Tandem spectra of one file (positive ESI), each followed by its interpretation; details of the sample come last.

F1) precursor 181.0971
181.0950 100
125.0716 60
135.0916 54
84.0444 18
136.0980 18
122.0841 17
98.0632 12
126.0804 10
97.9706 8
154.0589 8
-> Losses from the precursor: CH2O2 to 135.0916. Low-mass fragments fit 135.0916 C8H11N2+, 125.0716 C6H9N2O+, 84.0444 C4H6NO+. Commonly read as 84.0444 (glutamate or glutamine fragment), though other structures fit. Candidate ion formulas, none certain: C9H13N2O2+ (39% of fragment height). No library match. Observed at 2.0 min.

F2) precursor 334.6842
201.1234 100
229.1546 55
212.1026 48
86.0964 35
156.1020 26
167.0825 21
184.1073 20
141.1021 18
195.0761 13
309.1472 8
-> Low-mass fragments fit 86.0964 C5H12N+. Commonly read as 86.0964 (leucine or isoleucine immonium), though other structures fit. Formula: undetermined. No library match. Observed at 2.0 min.

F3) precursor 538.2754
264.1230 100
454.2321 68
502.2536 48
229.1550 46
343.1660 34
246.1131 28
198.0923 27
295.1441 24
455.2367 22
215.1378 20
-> Ion formula probably C26H40N3O9+. (p = 0.57). Observed at 2.1 min.
Fragment ions: 502.2536 = C26H36N3O7+; 454.2321 = C25H32N3O5+; 343.1660 = C19H23N2O4+; 295.1441 = C18H19N2O2+; 264.1230 = C14H18NO4+; 246.1131 = C14H16NO3+; 229.1550 = C11H21N2O3+; 215.1378 = C10H19N2O3+; 198.0923 = C13H12NO+
Ranked candidates for C26H39N3O9 [M+H]+: 0.06 CC(C)CC(NC(=O)C1CCCN1C(=O)C(Cc1ccccc1)NCC(=O)C(O)C(O)C(O)CO)C(=O)O (in silico); 0.06 CCC(C)C(NC(=O)C1CCCN1C(=O)C(Cc1ccccc1)NCC(=O)C(O)C(O)C(O)CO)C(=O)O (in silico); 0.88 something else

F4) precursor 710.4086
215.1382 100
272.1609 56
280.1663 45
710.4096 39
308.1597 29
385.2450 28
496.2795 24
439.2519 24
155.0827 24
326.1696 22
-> [M+H]+ of C33H55N7O10; a weak lead is CC(C)CC(NC(=O)C(NC(=O)C1CCCN1C(=O)C(N)CCC(=O)O)C(C)C)C(=O)NCC(=O)N1CCCC1C(=O)NC(C(=O)O)C(C)C or something close to it. Likely class: Polypeptides. (p = 0.52). Observed at 2.1 min.
Fragment ions: 710.4096 = C33H56N7O10+ precursor; 308.1597 = C15H22N3O4+; 280.1663 = C14H22N3O3+; 215.1382 = C10H19N2O3+
Ranked candidates for C33H55N7O10 [M+H]+: 0.38 CC(C)CC(NC(=O)C(NC(=O)C1CCCN1C(=O)C(N)CCC(=O)O)C(C)C)C(=O)NCC(=O)N1CCCC1C(=O)NC(C(=O)O)C(C)C; 0.62 something else

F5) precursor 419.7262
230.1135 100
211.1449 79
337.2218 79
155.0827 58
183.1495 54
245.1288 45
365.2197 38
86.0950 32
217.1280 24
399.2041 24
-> Formula: undetermined. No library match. Observed at 2.1 min.

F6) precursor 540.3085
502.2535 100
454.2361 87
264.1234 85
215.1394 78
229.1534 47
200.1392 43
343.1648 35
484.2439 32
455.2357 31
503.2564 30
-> Losses from the precursor: C4H8 to 484.2439. Formula: undetermined. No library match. Observed at 2.1 min.

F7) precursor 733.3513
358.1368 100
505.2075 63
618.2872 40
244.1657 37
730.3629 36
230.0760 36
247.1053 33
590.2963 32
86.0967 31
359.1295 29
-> Low-mass fragments fit 86.0967 C5H12N+. Commonly read as 86.0967 (leucine or isoleucine immonium), though other structures fit. Formula: undetermined. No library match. Observed at 2.1 min.

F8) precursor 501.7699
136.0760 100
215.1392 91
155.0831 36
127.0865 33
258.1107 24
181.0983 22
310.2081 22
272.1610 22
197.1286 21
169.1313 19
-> Low-mass fragments fit 136.0760 C8H10NO+. Commonly read as 136.0760 (tyrosine immonium), though other structures fit. Formula: undetermined. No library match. Observed at 2.1 min.

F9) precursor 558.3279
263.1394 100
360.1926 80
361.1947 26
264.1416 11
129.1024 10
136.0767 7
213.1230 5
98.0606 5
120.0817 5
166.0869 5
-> [M+H]+ of C29H43N5O6; a weak lead is CC(C)C(N)C(=O)NC(C(=O)N1CCCC1C(=O)N1CCCC1C(=O)NC(Cc1ccccc1)C(=O)O)C(C)C or something close to it. Likely class: Polypeptides. (p = 0.52). Observed at 2.2 min.
Fragment ions: 360.1926 = C19H26N3O4+; 263.1394 = C14H19N2O3+; 213.1230 = C10H17N2O3+; 166.0869 = C9H12NO2+; 129.1024 = C6H13N2O+; 120.0817 = C8H10N+; 98.0606 = C5H8NO+
Ranked candidates for C29H43N5O6 [M+H]+: 0.38 CC(C)C(N)C(=O)NC(C(=O)N1CCCC1C(=O)N1CCCC1C(=O)NC(Cc1ccccc1)C(=O)O)C(C)C; 0.62 something else

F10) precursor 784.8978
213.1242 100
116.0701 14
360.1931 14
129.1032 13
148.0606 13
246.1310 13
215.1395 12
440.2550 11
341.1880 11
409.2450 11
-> Low-mass fragments fit 129.1032 C6H13N2O+, 116.0701 C5H10NO2+. Formula: undetermined. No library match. Observed at 2.4 min.

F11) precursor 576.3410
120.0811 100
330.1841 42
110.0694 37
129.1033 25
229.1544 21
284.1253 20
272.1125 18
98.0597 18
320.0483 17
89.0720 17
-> Low-mass fragments fit 120.0811 C8H10N+. Commonly read as 120.0811 (phenylalanine immonium), though other structures fit. Formula: undetermined. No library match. Observed at 2.5 min.

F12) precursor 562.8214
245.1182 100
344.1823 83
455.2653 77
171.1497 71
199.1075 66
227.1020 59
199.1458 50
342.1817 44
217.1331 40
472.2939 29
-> Low-mass fragments fit 171.1497 C9H19N2O+. Formula: undetermined. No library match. Observed at 2.5 min.

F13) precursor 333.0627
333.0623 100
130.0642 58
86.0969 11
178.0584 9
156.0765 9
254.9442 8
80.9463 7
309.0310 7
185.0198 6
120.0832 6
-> Ion formula probably C12H14N4NaO4S+. This spectrum alone may not be enough to confirm it. (p = 0.72). Observed at 2.8 min.
Fragment ions: 333.0623 = C12H14N4NaO4S+ precursor; 178.0584 = C6H9N3NaO2+; 156.0765 = C6H10N3O2+; 130.0642 = C9H8N+
Ranked candidates for C12H14N4O4S [M+Na]+: 0.23 Sulfadimethoxine, COc1cc(NS(=O)(=O)c2ccc(N)cc2)nc(OC)n1; 0.77 something else

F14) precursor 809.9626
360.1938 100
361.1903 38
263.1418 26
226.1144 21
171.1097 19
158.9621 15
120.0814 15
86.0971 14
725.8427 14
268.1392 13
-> Low-mass fragments fit 120.0814 C8H10N+, 86.0971 C5H12N+. Formula: undetermined. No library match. Observed at 2.9 min.

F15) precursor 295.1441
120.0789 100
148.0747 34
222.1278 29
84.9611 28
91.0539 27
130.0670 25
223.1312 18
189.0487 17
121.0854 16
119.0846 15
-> Ion formula probably C18H19N2O2+. Some main peaks are unassigned, so the spectrum may be mixed. Observed at 2.9 min.

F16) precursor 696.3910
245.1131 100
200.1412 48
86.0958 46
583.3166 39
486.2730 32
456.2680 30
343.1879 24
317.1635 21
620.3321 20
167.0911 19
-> Low-mass fragments fit 86.0958 C5H12N+. Commonly read as 86.0958 (leucine or isoleucine immonium), though other structures fit. Formula: undetermined. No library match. Observed at 2.9 min.

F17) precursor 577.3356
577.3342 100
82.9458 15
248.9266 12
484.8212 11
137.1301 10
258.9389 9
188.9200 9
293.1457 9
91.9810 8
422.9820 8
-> The ion is C30H50NaO9+. Another ion of the same compound would help confirm this. Observed at 4.2 min.

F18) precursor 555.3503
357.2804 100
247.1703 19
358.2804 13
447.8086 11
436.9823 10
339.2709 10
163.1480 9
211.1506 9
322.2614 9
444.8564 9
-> Ion formula probably C30H51O9+. Likely class: Steroids and steroid derivatives. (p = 0.53). Observed at 4.2 min.
Fragment ions: 357.2804 = C24H37O2+; 247.1703 = C16H23O2+; 163.1480 = C12H19+
Ranked candidates for C30H50O9 [M+H]+: 0.14 CC(CCC(=O)O)C1CCC2C3CCC4CC(OC5OC(CO)C(O)C(O)C5O)CCC4(C)C3CC(O)C12C; 0.86 something else

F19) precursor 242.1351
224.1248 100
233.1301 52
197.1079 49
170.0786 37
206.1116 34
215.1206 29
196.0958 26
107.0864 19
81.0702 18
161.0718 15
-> Losses from the precursor: H2O to 224.1248. Formula: undetermined. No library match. Observed at 4.3 min.

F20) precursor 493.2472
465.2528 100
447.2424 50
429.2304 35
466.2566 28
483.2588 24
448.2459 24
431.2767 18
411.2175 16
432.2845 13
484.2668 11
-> Losses from the precursor: CO to 465.2528, CH2O2 to 447.2424, CH2O2 + H2O to 429.2304. Formula: undetermined. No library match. Observed at 4.4 min.

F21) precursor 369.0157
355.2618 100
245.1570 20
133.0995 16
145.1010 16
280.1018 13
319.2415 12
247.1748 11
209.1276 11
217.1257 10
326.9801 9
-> Low-mass fragments fit 145.1010 C11H13+. Formula: undetermined. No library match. Observed at 4.4 min.

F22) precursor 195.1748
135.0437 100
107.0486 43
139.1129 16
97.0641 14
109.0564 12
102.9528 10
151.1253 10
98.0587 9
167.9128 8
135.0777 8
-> Likely formula C13H22O ([M+H]+, ion C13H23O+). Some main peaks are unassigned, so the spectrum may be mixed. Observed at 5.6 min.

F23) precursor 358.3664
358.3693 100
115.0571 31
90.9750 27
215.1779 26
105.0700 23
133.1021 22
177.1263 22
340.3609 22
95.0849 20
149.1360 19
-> Low-mass fragments fit 133.1021 C10H13+, 105.0700 C8H9+, 95.0849 C7H11+. Formula: undetermined. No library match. Observed at 5.7 min.

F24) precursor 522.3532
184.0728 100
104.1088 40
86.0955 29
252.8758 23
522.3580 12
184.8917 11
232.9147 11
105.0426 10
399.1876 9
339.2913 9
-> Ion formula probably C26H53NO7P+. Likely class: Glycerophospholipids. (p = 0.89). Observed at 5.8 min.
Fragment ions: 522.3580 = C26H53NO7P+ precursor; 184.0728 = C5H15NO4P+; 86.0955 = C5H12N+

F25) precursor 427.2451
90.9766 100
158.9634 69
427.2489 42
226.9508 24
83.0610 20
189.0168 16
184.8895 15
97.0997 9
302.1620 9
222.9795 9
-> Ion formula probably C24H36NaO5+. This spectrum alone may not be enough to confirm it. Some main peaks are unassigned, so the spectrum may be mixed. Observed at 6.3 min.

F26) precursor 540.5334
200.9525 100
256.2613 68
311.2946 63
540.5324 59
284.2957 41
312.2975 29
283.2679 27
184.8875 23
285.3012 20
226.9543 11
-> Ion formula probably C34H70NO3+. This spectrum alone may not be enough to confirm it. Observed at 6.3 min.

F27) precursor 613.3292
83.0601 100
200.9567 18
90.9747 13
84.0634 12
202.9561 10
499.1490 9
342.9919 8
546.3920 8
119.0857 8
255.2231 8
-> Low-mass fragments fit 119.0857 C9H11+, 83.0601 C4H7N2+. Formula: undetermined. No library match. Observed at 6.3 min.

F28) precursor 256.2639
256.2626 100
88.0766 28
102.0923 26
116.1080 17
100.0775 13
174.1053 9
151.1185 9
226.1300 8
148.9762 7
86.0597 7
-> Likely formula C16H33NO ([M+H]+, ion C16H34NO+). Observed at 6.4 min.

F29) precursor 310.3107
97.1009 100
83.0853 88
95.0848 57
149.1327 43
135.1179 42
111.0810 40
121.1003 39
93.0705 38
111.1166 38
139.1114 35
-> Likely formula C20H39NO ([M+H]+, ion C20H40NO+). (p = 0.82). Observed at 6.7 min.
Fragment ions: 149.1327 = C11H17+; 139.1114 = C9H15O+; 121.1003 = C9H13+; 111.1166 = C8H15+; 111.0810 = C7H11O+; 97.1009 = C7H13+; 95.0848 = C7H11+; 93.0705 = C7H9+; 83.0853 = C6H11+

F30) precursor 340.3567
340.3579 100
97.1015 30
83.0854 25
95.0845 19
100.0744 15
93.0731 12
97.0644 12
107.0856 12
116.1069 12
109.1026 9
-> The ion is C22H46NO+. Observed at 6.8 min.

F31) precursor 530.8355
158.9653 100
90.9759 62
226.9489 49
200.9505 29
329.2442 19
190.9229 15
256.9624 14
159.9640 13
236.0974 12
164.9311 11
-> Likely inorganic or metal-containing ion. This scan alone may not settle the call. (p = 0.78). Observed at 6.9 min.

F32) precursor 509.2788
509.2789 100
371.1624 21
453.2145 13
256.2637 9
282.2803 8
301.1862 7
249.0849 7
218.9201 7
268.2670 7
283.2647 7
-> Losses from the precursor: C4H8 to 453.2145. Formula: undetermined. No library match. Observed at 6.9 min.

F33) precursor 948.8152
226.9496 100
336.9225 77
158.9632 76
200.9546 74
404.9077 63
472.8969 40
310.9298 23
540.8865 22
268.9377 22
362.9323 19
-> Probably not a sample metabolite as such: salt cluster ion, C12H14N2O28Na12K+. This scan alone may not settle the call. (p = 0.76). Observed at 7.0 min.

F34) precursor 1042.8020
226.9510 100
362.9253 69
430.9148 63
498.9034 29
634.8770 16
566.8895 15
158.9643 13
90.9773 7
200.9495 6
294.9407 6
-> Probably not a sample metabolite as such: salt cluster ion, C15H13O28F3Na15+. (p = 0.95). Observed at 7.0 min.

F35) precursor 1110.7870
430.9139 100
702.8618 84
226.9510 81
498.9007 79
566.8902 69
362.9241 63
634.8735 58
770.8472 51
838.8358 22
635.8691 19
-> Probably not a sample metabolite as such: salt cluster ion, C16H12O28F6Na15+. (p = 0.90). Observed at 7.0 min.

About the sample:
Sample origin: Prevotella bivia
Instrument: maXis
Run details: strain: Prevotella bivia DNF00650; method: polar C18 reverse phase, positive ESI, maXis Q-ToF; extract: methanol; material: bacterial culture; time: 72 h anaerobic incubation; medium: reinforced clostridial medium with bile salts
Data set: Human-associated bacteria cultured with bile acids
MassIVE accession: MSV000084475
